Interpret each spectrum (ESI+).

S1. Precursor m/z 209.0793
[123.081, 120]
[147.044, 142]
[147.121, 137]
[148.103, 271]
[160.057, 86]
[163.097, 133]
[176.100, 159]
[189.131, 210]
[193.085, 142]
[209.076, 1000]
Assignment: Ion formula probably C9H14NaO4+. Another ion of the same compound would help confirm this. RT = 149 s

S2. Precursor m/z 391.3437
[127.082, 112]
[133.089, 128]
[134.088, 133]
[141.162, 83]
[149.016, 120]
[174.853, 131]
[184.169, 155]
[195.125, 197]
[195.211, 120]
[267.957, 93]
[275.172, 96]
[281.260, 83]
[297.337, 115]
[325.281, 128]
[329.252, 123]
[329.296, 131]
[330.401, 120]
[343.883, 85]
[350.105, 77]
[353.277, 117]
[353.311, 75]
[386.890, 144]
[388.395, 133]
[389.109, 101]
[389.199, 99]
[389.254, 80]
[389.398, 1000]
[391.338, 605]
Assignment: Ion formula probably C22H47O5+. A better scan would help confirm this. Some main peaks are unassigned, so the spectrum may be mixed. RT = 454 s

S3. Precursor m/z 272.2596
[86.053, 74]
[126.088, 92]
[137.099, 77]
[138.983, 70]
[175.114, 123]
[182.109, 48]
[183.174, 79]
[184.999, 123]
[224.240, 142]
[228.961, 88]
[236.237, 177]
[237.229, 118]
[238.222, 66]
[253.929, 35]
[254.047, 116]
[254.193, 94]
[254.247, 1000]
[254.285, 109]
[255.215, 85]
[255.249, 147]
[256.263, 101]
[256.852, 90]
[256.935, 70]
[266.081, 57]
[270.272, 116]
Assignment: Neutral losses: H2O to 254.247, 2 H2O to 236.237. Ion formula probably C16H34NO2+. (p = 0.83). RT = 296 s

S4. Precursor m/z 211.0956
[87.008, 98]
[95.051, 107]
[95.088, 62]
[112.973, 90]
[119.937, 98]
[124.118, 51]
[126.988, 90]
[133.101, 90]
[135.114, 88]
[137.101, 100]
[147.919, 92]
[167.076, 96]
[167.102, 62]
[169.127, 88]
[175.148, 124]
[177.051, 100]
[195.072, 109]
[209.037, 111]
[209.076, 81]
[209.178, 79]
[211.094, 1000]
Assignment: Ion formula probably C9H16NaO4+. Another ion of the same compound would help confirm this. RT = 189 s

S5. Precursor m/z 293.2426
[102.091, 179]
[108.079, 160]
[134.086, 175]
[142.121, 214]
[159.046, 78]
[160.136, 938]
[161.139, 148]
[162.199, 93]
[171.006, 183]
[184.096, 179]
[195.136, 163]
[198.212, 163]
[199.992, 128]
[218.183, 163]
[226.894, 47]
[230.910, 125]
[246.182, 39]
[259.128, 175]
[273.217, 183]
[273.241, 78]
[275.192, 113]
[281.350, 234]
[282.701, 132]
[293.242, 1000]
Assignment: Ion formula probably C14H33N2O4+. Some main peaks are unassigned, so the spectrum may be mixed. RT = 337 s

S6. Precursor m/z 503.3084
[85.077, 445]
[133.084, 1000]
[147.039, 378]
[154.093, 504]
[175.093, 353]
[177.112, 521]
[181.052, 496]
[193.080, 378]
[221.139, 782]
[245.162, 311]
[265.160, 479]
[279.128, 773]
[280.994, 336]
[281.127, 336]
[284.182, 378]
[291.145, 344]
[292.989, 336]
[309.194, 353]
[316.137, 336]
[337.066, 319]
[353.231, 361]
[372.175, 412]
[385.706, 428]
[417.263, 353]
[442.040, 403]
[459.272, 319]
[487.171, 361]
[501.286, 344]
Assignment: Ion formula probably C22H47O12+. A better scan would help confirm this. Some main peaks are unassigned, so the spectrum may be mixed. RT = 170 s

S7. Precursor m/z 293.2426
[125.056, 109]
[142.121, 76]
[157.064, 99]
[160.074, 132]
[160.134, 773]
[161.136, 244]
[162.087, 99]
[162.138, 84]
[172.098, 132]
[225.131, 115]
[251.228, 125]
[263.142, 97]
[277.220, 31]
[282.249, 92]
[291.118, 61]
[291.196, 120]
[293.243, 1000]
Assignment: Likely Edetol, CC(O)CN(CCN(CC(C)O)CC(C)O)CC(C)O (C14H32N2O4, [M+H]+). RT = 368 s

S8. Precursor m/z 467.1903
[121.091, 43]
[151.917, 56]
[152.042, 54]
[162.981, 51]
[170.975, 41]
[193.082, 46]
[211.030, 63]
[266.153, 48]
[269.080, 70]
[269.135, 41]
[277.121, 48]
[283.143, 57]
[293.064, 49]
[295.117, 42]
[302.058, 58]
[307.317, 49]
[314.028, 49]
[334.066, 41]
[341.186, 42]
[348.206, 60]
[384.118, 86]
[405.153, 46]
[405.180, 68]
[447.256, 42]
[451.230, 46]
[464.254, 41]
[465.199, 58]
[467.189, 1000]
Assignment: Ion formula probably C21H32NaO10+. Another ion of the same compound would help confirm this. RT = 153 s

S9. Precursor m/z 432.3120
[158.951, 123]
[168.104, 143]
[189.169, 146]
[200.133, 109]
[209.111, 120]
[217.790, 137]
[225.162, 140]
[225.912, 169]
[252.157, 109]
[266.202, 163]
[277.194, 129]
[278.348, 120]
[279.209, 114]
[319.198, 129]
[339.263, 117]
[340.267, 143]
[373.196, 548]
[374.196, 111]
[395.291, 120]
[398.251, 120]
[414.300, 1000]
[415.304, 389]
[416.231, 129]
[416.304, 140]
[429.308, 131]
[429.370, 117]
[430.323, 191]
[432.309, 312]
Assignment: Neutral losses: H2O to 414.300. Ion formula probably C26H42NO4+. Some main peaks are unassigned, so the spectrum may be mixed. RT = 272 s

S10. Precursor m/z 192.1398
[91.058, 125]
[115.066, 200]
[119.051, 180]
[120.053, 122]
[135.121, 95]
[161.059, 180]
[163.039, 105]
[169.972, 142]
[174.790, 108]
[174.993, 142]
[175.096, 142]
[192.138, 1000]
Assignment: Ion formula probably C12H18NO+. Some main peaks are unassigned, so the spectrum may be mixed. RT = 259 s

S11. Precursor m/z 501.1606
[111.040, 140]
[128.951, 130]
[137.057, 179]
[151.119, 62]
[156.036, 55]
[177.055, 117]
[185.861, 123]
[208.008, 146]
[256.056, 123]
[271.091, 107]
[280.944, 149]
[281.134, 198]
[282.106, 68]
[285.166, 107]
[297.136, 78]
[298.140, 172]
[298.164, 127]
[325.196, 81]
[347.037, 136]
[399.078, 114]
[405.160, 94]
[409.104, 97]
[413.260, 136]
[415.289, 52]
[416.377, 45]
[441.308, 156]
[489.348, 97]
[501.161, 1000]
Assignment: Neutral losses: C12H20O10 to 177.055. Ion formula probably C20H30NaO13+. Another ion of the same compound would help confirm this. RT = 125 s

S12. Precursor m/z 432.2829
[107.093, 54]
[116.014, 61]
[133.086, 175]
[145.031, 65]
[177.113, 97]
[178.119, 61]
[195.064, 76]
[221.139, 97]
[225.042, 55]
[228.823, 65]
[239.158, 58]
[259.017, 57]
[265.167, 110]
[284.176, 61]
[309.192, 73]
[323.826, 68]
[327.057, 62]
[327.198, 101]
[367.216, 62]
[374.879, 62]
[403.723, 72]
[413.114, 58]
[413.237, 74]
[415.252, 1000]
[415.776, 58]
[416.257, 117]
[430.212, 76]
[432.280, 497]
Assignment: Likely Nonaethylene glycol, OCCOCCOCCOCCOCCOCCOCCOCCOCCO (C18H38O10, [M+NH4]+). A better scan would help confirm this. (p = 0.72). RT = 153 s.
Candidates for C18H38O10 [M+NH4]+, with the chance of each: Nonaethylene glycol, OCCOCCOCCOCCOCCOCCOCCOCCOCCO: 0.72; other: 0.28

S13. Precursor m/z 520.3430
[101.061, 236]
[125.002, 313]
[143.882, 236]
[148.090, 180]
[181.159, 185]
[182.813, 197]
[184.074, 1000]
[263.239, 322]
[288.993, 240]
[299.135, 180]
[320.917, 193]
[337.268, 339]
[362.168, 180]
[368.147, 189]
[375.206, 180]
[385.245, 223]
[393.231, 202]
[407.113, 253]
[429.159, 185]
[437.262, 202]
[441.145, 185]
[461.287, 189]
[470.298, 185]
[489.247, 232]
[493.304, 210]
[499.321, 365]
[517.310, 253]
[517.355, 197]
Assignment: Ion formula probably C26H51NO7P+. A better scan would help confirm this. RT = 340 s

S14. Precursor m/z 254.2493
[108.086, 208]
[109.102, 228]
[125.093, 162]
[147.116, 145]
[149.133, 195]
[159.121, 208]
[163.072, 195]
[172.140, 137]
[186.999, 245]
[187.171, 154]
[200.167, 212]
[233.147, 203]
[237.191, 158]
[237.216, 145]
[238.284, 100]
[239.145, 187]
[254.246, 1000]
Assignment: Ion formula probably C16H32NO+. Another ion of the same compound would help confirm this. Some main peaks are unassigned, so the spectrum may be mixed. RT = 296 s

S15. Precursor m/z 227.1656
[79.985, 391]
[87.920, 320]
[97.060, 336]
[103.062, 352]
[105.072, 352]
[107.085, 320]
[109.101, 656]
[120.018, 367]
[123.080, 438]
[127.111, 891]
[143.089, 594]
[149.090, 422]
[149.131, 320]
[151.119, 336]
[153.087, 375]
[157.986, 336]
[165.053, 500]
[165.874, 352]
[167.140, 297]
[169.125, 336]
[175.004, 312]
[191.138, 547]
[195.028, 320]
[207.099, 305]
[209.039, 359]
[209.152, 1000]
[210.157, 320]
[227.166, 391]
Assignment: Ion formula probably C13H23O3+. A better scan would help confirm this. Some main peaks are unassigned, so the spectrum may be mixed. RT = 181 s

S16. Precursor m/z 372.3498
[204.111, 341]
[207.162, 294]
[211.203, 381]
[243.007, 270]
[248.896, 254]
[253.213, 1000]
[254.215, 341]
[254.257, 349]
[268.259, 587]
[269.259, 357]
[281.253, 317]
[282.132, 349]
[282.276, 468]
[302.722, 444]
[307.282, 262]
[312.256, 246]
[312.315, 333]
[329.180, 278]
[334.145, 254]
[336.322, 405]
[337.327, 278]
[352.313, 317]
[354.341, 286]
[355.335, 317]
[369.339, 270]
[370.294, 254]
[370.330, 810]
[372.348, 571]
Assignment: Neutral losses: H2O to 354.341. Ion formula probably C22H46NO3+. A better scan would help confirm this. Some main peaks are unassigned, so the spectrum may be mixed. RT = 358 s

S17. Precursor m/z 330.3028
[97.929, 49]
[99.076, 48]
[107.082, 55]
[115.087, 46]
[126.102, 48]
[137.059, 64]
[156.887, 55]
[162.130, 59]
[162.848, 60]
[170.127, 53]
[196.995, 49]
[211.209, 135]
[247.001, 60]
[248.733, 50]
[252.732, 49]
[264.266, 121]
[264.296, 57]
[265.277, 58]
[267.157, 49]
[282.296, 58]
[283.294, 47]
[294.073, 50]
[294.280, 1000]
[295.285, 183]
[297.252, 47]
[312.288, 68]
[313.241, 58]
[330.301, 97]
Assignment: Neutral losses: 2 H2O to 294.280. Ion formula probably C19H40NO3+. (p = 0.57). RT = 308 s

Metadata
Organism: Homo sapiens
MS platform: maXis
Method: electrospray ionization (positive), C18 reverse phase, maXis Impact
Extract: ethanol-water (1:1)
Material: skin swab
Clinical group: healthy
Study: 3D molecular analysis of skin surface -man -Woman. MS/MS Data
